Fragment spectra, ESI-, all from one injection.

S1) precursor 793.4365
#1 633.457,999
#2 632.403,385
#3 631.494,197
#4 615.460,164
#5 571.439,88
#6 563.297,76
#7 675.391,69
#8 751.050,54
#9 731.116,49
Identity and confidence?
The ion is C42H65O14-. This scan alone may not settle the call. RT 3705 s. Collision energy 35.

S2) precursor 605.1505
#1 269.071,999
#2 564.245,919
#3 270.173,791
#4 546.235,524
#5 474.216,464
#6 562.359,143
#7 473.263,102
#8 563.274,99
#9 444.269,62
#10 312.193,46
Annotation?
Ion formula probably C28H29O15-. Much of the strong signal is not assigned to this ion. RT 3808 s. Collision energy 35.

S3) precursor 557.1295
#1 513.140,999 (C26H25O11- (loss of CO2))
What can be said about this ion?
Ion formula probably C27H25O13-. Confidence 0.53. RT 3779 s. Collision energy 35.

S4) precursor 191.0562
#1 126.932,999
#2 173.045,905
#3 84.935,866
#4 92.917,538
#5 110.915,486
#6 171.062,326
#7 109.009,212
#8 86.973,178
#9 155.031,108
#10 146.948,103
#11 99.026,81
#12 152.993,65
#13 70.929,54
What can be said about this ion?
Ion formula probably C7H11O6-. Much of the strong signal is not assigned to this ion. RT 3798 s. Collision energy 35.

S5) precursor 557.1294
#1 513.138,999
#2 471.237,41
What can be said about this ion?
Precursor loses CO2 to 513.138. Tentative formulas, best first: C27H25O13- (44% of fragment height). The first would be C27H26O13 as [M-H]-. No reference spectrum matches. RT 3857 s. Collision energy 35.

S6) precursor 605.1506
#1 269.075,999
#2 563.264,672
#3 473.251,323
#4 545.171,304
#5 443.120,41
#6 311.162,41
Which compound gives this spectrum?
Ion formula probably C28H29O15-. This scan alone may not settle the call. Much of the strong signal is not assigned to this ion. RT 3767 s. Collision energy 35.

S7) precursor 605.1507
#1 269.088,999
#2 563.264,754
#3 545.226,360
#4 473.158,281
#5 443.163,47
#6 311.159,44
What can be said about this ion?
Ion formula probably C28H29O15-. This scan alone may not settle the call. Much of the strong signal is not assigned to this ion. RT 3838 s. Collision energy 35.

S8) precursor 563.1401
#1 269.155,999 (C18H21O2-)
#2 431.196,162
Identity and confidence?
The ion is C26H27O14-. This scan alone may not settle the call. Confidence 0.97. RT 3801 s. Collision energy 35.
Ranked candidates for C26H28O14 [M-H]-: Apiin, O=c1cc(-c2ccc(O)cc2)oc2cc(OC3OC(CO)C(O)C(O)C3OC3OCC(O)(CO)C3O)cc(O)c12: 0.12; other: 0.88

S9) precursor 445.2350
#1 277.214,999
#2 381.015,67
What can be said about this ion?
Tentative formulas, best first: C24H33N2O6- (56% of fragment height). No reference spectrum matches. RT 3814 s. Collision energy 35.

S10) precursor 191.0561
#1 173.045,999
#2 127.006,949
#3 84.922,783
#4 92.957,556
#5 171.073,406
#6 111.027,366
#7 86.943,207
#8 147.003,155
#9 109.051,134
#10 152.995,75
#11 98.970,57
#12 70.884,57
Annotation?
[M-H]- of C7H12O6; best candidate, uncertain: Quinic acid, O=C(O)C1(O)CC(O)C(O)C(O)C1. Much of the strong signal is not assigned to this ion. The spectrum may be mixed. RT 3730 s. Collision energy 35.

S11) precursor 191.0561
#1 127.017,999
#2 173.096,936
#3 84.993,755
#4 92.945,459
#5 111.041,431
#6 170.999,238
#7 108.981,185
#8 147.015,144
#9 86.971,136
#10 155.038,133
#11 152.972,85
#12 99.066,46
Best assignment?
Ion formula probably C7H11O6-. Much of the strong signal is not assigned to this ion. The spectrum may be mixed. RT 3833 s. Collision energy 35.

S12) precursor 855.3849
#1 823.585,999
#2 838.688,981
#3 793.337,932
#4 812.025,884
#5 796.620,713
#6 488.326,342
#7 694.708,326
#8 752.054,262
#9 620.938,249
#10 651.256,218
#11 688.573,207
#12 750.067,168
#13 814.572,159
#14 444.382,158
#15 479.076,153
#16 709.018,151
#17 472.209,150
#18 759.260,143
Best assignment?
Ion formula probably C35H55N10O15-. Much of the strong signal is not assigned to this ion. RT 3710 s. Collision energy 35.

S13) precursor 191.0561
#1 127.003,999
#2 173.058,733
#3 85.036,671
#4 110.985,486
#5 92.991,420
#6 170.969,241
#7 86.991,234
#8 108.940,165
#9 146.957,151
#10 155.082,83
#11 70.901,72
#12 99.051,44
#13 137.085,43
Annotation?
Ion formula probably C7H11O6-. Much of the strong signal is not assigned to this ion. RT 3762 s. Collision energy 35.

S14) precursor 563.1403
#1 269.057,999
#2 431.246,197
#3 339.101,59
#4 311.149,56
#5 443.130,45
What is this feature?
The ion is C26H27O14-. This scan alone may not settle the call. Much of the strong signal is not assigned to this ion. RT 3768 s. Collision energy 35.

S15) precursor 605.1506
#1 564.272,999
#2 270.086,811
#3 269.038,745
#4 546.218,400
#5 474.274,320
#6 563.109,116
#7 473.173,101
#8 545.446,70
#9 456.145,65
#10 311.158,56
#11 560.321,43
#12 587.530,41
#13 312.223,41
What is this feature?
Ion formula probably C28H29O15-. This scan alone may not settle the call. Much of the strong signal is not assigned to this ion. RT 3703 s. Collision energy 35.

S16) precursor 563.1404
#1 269.087,999 (C9H17O9-)
#2 339.148,386
#3 431.183,218
#4 418.208,54
#5 311.180,50
#6 460.305,43
Identity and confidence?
Ion formula probably C26H27O14-. This scan alone may not settle the call. Confidence 0.90. The spectrum may be mixed. RT 3841 s. Collision energy 35.
Ranked candidates for C26H28O14 [M-H]-: Schaftoside, O=c1cc(-c2ccc(O)cc2)oc2c(C3OCC(O)C(O)C3O)c(O)c(C3OC(CO)C(O)C(O)C3O)c(O)c12: 0.16; Isoschaftoside, O=c1cc(-c2ccc(O)cc2)oc2c(C3OC(CO)C(O)C(O)C3O)c(O)c(C3OCC(O)C(O)C3O)c(O)c12: 0.05; Apiin, O=c1cc(-c2ccc(O)cc2)oc2cc(OC3OC(CO)C(O)C(O)C3OC3OCC(O)(CO)C3O)cc(O)c12: 0.04; other: 0.75

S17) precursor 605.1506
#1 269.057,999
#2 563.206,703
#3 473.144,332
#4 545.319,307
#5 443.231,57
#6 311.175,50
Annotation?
Ion formula probably C28H29O15-. This scan alone may not settle the call. Much of the strong signal is not assigned to this ion. RT 3804 s. Collision energy 35.

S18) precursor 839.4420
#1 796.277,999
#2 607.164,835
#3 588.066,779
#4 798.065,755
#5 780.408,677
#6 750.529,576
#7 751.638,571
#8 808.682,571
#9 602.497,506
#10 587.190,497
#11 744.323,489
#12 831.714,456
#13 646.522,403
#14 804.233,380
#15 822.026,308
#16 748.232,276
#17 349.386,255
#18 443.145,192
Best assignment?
Ion formula probably C43H67O16-. Much of the strong signal is not assigned to this ion. RT 3705 s. Collision energy 35.

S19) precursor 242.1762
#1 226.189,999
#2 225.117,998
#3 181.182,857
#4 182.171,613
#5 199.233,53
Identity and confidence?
Ion formula probably C13H24NO3-. This scan alone may not settle the call. Much of the strong signal is not assigned to this ion. RT 3760 s. Collision energy 35.

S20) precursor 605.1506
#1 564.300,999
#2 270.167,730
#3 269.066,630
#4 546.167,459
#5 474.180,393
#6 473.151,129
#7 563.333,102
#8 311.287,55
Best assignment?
Ion formula probably C28H29O15-. This scan alone may not settle the call. Much of the strong signal is not assigned to this ion. RT 3706 s. Collision energy 35.

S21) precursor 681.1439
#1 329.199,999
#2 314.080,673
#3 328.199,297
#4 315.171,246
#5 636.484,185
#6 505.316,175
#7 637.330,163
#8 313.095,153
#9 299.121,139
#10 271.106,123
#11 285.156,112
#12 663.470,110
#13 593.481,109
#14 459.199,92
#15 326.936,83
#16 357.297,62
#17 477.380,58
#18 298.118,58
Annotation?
Formula: undetermined. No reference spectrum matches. RT 3717 s. Collision energy 35.

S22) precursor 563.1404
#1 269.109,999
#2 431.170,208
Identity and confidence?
The ion is C26H27O14-. This scan alone may not settle the call. Much of the strong signal is not assigned to this ion. RT 3730 s. Collision energy 35.

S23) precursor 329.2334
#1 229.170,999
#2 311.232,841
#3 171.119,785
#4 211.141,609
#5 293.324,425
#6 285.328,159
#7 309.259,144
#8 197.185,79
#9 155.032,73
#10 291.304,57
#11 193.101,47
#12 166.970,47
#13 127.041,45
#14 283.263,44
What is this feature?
Ion formula probably C18H33O5-. This scan alone may not settle the call. Much of the strong signal is not assigned to this ion. RT 3725 s. Collision energy 35.

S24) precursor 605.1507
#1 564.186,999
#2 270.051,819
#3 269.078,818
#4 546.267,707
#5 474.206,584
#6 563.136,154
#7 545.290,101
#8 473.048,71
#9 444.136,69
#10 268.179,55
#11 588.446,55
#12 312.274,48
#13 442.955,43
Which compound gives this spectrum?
Ion formula probably C28H29O15-. This scan alone may not settle the call. Much of the strong signal is not assigned to this ion. RT 3844 s. Collision energy 35.

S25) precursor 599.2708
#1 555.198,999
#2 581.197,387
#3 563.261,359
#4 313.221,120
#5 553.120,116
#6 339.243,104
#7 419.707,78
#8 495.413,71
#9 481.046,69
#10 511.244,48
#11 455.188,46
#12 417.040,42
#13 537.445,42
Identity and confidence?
Ion formula probably C29H43O13-. Much of the strong signal is not assigned to this ion. RT 3793 s. Collision energy 35.

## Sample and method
Listed for the study as a whole: Petroselinum crispum, blank sample
MS platform: LTQ-FT (Thermo Fisher Scientific)
Sample: cultivar: Paramount; tissue: shoot; organism: Petroselinum crispum
Project: LC-MS analysis of parsley
